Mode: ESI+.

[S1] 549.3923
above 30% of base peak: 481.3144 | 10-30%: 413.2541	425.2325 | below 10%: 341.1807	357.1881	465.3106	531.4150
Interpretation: Tentative composition C36H53O4+. This scan alone may not settle the call. Some main peaks are unassigned, so the spectrum may be mixed. Eluted at 12.4 min.

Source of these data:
Source given for the study: soil microbial community
MS platform: LTQ Orbitrap Velos Pro
Study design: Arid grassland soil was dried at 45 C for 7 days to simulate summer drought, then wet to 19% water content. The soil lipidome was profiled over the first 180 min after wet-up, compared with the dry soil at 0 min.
Time: 90 min after wet-up
Method: LC-MS/MS positive mode, reversed-phase lipidomics
Material: arid grassland soil
Treatment: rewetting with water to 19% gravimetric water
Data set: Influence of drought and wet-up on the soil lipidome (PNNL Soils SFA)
